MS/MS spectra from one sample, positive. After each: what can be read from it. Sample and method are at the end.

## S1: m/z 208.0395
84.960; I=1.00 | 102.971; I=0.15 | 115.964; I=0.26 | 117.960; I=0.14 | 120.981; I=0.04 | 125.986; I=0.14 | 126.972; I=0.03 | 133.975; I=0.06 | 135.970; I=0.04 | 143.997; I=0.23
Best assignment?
Reads as calcium adduct ion (CaC7H10N3O2+). Observed at 6.3 min.

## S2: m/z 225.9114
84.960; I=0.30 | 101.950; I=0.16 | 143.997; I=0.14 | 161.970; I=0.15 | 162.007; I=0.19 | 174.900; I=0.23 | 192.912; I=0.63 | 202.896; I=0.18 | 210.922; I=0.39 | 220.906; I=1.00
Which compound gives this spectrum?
Likely inorganic or metal-containing ion. Observed at 6.3 min.

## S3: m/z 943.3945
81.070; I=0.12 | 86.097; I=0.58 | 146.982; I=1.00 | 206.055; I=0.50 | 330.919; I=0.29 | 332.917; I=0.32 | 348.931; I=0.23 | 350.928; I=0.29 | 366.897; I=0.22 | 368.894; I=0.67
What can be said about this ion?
No annotation. Observed at 6.0 min.

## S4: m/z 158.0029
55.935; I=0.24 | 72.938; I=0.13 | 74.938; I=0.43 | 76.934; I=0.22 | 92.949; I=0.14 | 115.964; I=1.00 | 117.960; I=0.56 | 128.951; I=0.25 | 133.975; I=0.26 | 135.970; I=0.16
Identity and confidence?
Likely inorganic or metal-containing ion. Observed at 6.5 min.

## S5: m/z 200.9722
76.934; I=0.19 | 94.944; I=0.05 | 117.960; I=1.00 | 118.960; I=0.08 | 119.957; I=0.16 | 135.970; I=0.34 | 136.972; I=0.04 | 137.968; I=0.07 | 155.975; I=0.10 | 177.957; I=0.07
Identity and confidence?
Likely inorganic or metal-containing ion. Observed at 5.9 min.

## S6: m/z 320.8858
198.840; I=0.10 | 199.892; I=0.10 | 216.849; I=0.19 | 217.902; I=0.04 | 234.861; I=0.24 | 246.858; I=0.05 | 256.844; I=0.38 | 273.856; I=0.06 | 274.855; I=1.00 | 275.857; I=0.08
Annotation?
Likely inorganic or metal-containing ion. Observed at 6.0 min.

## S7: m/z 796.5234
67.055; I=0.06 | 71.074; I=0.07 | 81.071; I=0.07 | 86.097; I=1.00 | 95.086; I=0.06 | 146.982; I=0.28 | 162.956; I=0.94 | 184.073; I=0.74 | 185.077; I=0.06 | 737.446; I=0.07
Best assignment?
No annotation. Observed at 5.9 min.

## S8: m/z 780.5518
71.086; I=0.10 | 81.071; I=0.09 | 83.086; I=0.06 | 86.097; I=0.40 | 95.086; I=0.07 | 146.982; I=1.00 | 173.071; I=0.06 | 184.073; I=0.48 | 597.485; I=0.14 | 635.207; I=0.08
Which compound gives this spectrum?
Best ion formula, uncertain: C42H80NNaO8P+. Class: Glycerophospholipids. Observed at 6.3 min.

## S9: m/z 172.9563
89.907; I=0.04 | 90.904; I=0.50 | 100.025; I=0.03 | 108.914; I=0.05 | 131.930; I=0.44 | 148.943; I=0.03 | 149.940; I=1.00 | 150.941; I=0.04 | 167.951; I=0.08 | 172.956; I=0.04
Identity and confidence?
Likely inorganic or metal-containing ion. Observed at 6.0 min.

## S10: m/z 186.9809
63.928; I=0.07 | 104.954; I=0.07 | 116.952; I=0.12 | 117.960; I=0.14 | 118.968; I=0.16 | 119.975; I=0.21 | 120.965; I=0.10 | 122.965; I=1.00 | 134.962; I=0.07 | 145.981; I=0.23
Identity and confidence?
Likely inorganic or metal-containing ion. Observed at 6.0 min.

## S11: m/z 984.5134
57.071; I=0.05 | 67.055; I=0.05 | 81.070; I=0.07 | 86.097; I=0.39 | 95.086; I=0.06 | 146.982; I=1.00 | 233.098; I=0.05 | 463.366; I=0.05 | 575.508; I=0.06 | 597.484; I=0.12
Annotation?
No confident match or formula. Observed at 5.8 min.

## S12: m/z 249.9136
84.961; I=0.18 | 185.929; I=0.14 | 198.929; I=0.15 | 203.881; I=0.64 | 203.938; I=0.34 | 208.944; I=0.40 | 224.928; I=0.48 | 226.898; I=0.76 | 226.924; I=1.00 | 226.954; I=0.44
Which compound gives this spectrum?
Likely inorganic or metal-containing ion. Observed at 6.3 min.

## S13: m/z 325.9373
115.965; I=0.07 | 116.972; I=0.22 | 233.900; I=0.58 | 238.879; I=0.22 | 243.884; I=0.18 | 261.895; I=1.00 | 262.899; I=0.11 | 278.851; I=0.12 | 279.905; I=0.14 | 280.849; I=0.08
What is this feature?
Likely inorganic or metal-containing ion. Observed at 6.1 min.

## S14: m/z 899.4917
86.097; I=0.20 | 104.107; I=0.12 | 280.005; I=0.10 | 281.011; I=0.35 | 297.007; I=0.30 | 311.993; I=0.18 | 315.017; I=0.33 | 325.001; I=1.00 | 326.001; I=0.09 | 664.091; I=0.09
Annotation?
Unknown. Observed at 5.9 min.

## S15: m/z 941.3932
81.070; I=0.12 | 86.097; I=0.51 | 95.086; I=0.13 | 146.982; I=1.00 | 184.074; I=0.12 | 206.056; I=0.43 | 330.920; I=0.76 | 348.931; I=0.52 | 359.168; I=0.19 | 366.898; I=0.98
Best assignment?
Not annotated. Observed at 6.0 min.

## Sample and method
Mass spectrometer: Q Exactive
Method: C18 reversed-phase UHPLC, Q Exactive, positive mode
Run type: blank
Dataset: Lab Serum Samples - No Phree Kit 020520
